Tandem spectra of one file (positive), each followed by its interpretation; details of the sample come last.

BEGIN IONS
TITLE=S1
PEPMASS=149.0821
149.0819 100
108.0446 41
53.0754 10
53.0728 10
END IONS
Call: The ion is C7H9N4+. A better scan would help confirm this. The spectrum may be mixed. It comes off at 0.2 min. Energy setting: 40.

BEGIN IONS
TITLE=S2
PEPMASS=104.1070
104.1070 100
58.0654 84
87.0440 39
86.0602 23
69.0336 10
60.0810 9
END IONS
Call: [M]+ of C5H14NO; probably Choline, C[N+](C)(C)CCO or a near isomer. Class: Organonitrogen compounds. Confidence 0.81. The spectrum may be mixed. It comes off at 0.4 min. Energy setting: 40.
Assigned peaks: 58.0654 = C3H8N+ | 60.0810 = C3H10N+ | 104.1070 = C5H14NO+ precursor
Ranked candidates for C5H14NO [M]+: Choline, C[N+](C)(C)CCO 48% | not listed 52%

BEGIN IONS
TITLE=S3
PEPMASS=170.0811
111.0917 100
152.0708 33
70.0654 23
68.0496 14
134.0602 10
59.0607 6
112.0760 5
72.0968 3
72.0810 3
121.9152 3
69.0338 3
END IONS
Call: C8H12NO3+; most likely C8H11NO3 as [M+H]+. No structure assigned. Much of the strong signal is not assigned to this ion. The spectrum may be mixed. It comes off at 0.6 min. Energy setting: 40.

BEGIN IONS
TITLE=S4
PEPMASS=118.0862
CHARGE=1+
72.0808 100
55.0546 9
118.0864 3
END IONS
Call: The ion is C5H12NO2+. Class: Carboxylic acids and derivatives. Confidence 1.00. It comes off at 1.5 min. Energy setting: 40.
Assigned peaks: 55.0546 = C4H7+ | 72.0808 = C4H10N+ | 118.0864 = C5H12NO2+ precursor

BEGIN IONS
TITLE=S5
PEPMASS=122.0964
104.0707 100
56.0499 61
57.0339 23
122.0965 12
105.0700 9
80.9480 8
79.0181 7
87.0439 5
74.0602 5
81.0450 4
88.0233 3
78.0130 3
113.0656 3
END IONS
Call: The ion is C8H12N+. The spectrum may be mixed. It comes off at 1.6 min. Energy setting: 40.

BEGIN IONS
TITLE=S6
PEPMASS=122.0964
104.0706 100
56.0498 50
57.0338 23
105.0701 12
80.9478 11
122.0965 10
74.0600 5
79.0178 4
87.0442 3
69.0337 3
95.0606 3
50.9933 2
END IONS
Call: The ion is C8H12N+. The spectrum may be mixed. It comes off at 2.4 min. Energy setting: 40.

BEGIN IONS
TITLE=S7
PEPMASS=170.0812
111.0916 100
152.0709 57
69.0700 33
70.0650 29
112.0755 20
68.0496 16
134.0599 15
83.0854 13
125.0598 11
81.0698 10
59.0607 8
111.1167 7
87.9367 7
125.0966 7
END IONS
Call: C8H12NO3+; most likely C8H11NO3 as [M+H]+. No structure assigned. Confidence 0.94. The spectrum may be mixed. It comes off at 3.0 min. Energy setting: 40.
Assigned peaks: 68.0496 = C4H6N+ | 69.0700 = C5H9+ | 70.0650 = C4H8N+ | 81.0698 = C6H9+ | 83.0854 = C6H11+ | 112.0755 = C6H10NO+ | 125.0598 = C7H9O2+ | 134.0599 = C8H8NO+ | 152.0709 = C8H10NO2+
Ranked candidates for C8H11NO3 [M+H]+: pyridoxine, Cc1ncc(CO)c(CO)c1O 28% | Norepinephrine, NCC(O)c1ccc(O)c(O)c1 4% | not listed 68%

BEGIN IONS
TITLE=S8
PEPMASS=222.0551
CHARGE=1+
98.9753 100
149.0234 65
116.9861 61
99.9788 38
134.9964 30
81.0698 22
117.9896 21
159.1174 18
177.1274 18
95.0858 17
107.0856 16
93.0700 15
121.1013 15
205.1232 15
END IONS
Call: No formula scored well. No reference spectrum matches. It comes off at 3.2 min. Energy setting: 40.

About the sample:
Sample origin: Mus musculus
Acquired on: Thermo Q Exactive Plus Orbitrap
Genotype: wild type
Treatment: IL-4
Material: bone marrow-derived macrophages
Time: 16 hours
Dose: 20 ng/mL
Sample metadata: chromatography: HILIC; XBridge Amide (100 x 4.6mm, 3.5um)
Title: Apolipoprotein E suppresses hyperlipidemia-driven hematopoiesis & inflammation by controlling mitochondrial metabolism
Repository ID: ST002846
